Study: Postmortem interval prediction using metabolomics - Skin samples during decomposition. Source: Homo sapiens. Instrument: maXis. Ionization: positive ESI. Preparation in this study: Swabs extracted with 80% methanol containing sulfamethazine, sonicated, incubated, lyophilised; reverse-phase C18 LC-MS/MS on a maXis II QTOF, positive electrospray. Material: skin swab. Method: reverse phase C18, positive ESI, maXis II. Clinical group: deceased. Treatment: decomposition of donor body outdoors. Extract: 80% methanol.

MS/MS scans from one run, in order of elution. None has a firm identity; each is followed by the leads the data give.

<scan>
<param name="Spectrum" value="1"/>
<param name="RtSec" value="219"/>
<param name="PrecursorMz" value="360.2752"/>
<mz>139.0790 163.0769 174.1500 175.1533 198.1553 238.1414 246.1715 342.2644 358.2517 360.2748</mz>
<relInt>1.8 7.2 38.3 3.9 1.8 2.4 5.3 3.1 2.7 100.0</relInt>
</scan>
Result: Ranked ion formulas (unconfirmed): C19H38NO5+ 0.84. If right, neutral C19H37NO5, [M+H]+. If C19H38NO5+: fragments: 342.2644 C19H36NO4+, 246.1715 C12H24NO4+, 174.1500 C9H20NO2+, 163.0769 C10H11O2+. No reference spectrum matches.

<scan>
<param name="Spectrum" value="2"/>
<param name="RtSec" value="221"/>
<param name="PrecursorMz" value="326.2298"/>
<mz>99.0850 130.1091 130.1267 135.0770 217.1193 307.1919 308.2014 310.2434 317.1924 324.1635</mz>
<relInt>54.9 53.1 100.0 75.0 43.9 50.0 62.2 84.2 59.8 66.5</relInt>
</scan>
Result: Best ion formula, uncertain: C18H32NO4+. This scan alone may not settle the call. Some main peaks are unassigned, so the spectrum may be mixed.

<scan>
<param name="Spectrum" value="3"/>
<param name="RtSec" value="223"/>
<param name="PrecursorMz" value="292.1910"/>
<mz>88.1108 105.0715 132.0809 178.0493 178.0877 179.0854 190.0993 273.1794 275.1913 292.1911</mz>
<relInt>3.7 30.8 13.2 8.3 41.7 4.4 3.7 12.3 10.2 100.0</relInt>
<ion>"C5H14N+" "C8H9+" "C9H10N+" "C9H8NO3+" "C10H12NO2+" "C14H11+" "" "" "" "C17H26NO3+ (precursor)"</ion>
</scan>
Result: Best ion formula, uncertain: C17H26NO3+.

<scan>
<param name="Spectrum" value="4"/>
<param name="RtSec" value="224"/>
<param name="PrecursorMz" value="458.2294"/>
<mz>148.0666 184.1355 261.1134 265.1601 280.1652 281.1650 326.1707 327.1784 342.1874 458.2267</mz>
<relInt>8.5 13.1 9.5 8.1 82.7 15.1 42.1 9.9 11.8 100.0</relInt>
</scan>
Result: Ranked ion formulas (unconfirmed): C21H36N3O6S+ 0.37. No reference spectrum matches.

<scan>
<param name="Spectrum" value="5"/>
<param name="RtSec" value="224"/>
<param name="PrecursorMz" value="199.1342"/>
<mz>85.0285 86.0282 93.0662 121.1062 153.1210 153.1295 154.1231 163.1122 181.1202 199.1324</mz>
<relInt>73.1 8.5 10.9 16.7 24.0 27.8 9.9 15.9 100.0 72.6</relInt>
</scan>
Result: Composition C11H19O3+; not identified further. This scan alone may not settle the call.

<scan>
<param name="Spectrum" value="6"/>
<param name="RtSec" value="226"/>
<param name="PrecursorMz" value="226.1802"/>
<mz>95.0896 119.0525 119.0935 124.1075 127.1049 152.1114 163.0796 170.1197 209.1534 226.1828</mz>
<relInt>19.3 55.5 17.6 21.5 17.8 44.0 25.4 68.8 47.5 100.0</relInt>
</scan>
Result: Best ion formula, uncertain: C13H24NO2+. Some main peaks are unassigned, so the spectrum may be mixed.

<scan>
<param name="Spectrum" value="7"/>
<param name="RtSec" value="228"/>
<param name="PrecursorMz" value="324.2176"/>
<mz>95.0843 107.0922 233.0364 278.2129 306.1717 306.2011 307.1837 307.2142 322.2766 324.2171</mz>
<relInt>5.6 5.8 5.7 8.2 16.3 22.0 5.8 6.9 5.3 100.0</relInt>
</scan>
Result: Best ion formula, uncertain: C16H31NNaO4+. Another ion of the same compound would help confirm this.

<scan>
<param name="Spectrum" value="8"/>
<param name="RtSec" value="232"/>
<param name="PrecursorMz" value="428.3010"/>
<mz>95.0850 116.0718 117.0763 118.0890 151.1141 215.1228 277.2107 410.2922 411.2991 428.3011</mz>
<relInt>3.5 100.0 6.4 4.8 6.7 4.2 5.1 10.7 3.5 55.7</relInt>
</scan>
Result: Precursor loses H2O to 410.2922. Small ions: 116.0718 C5H10NO2+. Formula: undetermined. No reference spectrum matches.

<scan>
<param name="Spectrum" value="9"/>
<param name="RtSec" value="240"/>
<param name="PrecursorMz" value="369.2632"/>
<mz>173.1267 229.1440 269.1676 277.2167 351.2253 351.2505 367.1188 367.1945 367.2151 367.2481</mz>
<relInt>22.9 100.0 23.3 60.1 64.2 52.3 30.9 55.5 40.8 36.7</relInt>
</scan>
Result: Formula: undetermined. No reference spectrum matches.

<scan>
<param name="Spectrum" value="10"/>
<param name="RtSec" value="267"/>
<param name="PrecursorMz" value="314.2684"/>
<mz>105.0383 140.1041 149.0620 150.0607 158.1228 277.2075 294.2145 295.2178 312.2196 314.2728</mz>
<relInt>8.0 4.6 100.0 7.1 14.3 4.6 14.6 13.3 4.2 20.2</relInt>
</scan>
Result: Best ion formula, uncertain: C18H36NO3+. Some main peaks are unassigned, so the spectrum may be mixed.

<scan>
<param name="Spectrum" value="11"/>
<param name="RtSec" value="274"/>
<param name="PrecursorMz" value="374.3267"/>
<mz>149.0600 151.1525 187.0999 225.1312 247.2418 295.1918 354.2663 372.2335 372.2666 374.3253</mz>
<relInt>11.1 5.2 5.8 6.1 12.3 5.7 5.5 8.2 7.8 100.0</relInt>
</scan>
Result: Best ion formula, uncertain: C21H44NO4+. This scan alone may not settle the call.

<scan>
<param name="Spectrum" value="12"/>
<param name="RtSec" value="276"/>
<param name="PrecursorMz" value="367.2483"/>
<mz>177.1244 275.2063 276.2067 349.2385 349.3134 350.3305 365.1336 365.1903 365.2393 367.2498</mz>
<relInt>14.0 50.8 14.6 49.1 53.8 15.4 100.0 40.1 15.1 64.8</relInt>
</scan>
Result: Precursor loses H2O to 349.2385. Formula: undetermined. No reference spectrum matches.

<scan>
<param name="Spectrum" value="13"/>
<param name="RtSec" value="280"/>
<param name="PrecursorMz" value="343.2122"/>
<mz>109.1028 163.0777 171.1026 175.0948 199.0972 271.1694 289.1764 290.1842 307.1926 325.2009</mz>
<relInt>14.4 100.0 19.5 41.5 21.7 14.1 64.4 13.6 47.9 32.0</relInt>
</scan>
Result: Precursor loses H2O to 325.2009, 2 H2O to 307.1926. Small ions: 109.1028 C8H13+. Formula: undetermined. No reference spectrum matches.

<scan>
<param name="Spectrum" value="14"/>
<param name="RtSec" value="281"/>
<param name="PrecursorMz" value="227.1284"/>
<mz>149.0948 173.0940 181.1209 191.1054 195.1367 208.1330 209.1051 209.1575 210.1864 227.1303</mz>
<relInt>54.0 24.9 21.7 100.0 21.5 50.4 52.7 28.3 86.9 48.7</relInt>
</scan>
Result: Composition C12H19O4+; not identified further. This scan alone may not settle the call. Some main peaks are unassigned, so the spectrum may be mixed.

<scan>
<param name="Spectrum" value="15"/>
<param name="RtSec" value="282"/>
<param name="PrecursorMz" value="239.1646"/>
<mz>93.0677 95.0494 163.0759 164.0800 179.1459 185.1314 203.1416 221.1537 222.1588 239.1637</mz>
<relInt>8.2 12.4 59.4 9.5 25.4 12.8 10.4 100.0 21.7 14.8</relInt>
<ion>"" "C6H7O+" "" "" "" "C14H17+ loss of 3 H2O" "C14H19O+ loss of 2 H2O" "C14H21O2+ loss of H2O" "" "C14H23O3+ (precursor)"</ion>
</scan>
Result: C14H23O3+; most likely C14H22O3 as [M+H]+. No structure assigned.

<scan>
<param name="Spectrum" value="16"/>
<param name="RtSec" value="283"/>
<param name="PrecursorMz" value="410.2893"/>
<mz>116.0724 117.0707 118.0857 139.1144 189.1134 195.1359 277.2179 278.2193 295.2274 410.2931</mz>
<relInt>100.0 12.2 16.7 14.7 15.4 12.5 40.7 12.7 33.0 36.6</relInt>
<ion>"C5H10NO2+" "C9H9+" "C5H12NO2+" "" "C9H17O4+" "C12H19O2+" "C18H29O2+" "" "C18H31O3+" "C23H40NO5+ (precursor)"</ion>
</scan>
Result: Best ion formula, uncertain: C23H40NO5+.

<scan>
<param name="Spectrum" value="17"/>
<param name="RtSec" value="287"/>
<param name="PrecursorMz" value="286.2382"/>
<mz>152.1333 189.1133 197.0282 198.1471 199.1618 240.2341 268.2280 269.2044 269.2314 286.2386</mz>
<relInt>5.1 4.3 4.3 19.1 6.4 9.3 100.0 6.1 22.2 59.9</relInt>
<ion>"" "" "" "C11H20NO2+ loss of C5H12O" "" "C15H30NO+ loss of CH2O2" "C16H30NO2+ loss of H2O" "" "" "C16H32NO3+ (precursor)"</ion>
</scan>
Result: C16H32NO3+; most likely C16H31NO3 as [M+H]+. No structure assigned.

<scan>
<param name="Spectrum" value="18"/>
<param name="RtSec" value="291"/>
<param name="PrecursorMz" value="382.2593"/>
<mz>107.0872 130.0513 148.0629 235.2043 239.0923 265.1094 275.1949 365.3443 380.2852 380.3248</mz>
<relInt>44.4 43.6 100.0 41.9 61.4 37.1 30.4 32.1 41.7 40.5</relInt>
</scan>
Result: Small ions: 107.0872 C8H11+. Formula: undetermined. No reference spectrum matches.

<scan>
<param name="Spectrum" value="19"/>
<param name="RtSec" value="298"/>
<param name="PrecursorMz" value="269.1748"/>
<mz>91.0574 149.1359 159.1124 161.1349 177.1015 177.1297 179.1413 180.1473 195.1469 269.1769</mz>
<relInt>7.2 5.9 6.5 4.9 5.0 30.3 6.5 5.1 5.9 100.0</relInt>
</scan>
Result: Best ion formula, uncertain: C15H25O4+.

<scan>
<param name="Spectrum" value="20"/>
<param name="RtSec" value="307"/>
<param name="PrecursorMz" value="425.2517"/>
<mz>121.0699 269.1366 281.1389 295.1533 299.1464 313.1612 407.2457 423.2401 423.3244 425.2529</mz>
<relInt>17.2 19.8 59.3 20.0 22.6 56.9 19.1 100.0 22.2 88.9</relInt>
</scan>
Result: Precursor loses H2O to 407.2457. Formula: undetermined. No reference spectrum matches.

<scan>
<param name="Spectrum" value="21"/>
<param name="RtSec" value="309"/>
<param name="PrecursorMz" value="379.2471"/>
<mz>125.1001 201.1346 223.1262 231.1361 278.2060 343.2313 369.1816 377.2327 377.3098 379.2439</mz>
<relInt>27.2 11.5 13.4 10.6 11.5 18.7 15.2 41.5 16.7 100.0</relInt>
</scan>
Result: Formula: undetermined. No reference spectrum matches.

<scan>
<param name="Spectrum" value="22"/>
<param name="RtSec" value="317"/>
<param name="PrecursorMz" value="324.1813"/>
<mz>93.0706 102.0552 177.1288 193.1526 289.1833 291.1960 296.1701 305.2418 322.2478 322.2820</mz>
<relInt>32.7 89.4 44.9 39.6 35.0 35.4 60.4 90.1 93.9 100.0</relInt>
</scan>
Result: Small ions: 102.0552 C4H8NO2+, 93.0706 C7H9+. Formula: undetermined. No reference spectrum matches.

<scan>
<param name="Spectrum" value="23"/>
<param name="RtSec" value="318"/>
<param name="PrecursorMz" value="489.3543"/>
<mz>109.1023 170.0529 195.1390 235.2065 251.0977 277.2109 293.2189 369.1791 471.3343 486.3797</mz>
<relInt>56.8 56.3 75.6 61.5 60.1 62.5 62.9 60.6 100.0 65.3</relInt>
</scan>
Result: Best ion formula, uncertain: C30H49O5+. This scan alone may not settle the call. Some main peaks are unassigned, so the spectrum may be mixed.

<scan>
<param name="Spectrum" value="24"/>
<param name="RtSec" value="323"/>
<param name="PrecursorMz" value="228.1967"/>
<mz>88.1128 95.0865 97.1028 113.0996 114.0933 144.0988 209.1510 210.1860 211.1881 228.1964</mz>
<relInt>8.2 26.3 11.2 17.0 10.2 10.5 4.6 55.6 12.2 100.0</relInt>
<ion>"C5H14N+" "C7H11+" "C7H13+" "" "" "" "" "C13H24NO+ loss of H2O" "" "C13H26NO2+ (precursor)"</ion>
</scan>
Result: C13H26NO2+; most likely C13H25NO2 as [M+H]+. No structure assigned.

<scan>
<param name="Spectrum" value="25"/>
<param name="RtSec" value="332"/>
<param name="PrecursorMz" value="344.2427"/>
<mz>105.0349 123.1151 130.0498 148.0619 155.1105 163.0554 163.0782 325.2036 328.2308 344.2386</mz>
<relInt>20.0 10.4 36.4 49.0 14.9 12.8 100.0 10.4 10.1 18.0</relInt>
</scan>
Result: Best ion formula, uncertain: C18H34NO5+.

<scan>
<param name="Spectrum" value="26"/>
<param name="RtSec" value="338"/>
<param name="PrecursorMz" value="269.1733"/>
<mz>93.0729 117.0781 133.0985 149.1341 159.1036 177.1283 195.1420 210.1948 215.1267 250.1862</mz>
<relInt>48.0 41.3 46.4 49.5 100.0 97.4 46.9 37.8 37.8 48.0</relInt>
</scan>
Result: Best ion formula, uncertain: C15H25O4+.

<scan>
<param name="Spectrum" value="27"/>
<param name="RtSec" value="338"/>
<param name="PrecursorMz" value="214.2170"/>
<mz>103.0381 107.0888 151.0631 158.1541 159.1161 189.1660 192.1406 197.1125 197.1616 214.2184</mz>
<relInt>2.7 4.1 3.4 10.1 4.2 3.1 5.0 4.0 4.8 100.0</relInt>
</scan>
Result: Composition C13H28NO+; not identified further. This scan alone may not settle the call.

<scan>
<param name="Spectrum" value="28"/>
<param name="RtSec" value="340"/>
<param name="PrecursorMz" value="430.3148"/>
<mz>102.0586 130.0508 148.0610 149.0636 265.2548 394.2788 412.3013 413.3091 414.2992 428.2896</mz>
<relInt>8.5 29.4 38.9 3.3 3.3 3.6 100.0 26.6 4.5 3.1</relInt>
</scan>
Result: Best ion formula, uncertain: C23H44NO6+. Another ion of the same compound would help confirm this.

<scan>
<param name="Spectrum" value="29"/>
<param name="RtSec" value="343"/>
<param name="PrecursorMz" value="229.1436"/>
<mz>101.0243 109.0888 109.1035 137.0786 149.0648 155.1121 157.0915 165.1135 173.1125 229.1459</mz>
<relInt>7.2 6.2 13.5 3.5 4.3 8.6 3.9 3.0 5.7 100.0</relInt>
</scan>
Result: Formula: undetermined. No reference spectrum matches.

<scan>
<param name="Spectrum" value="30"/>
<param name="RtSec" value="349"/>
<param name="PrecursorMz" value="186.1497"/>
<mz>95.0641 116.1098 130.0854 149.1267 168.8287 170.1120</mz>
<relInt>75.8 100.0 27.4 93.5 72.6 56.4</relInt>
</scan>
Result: Best ion formula, uncertain: C10H20NO2+. This scan alone may not settle the call.
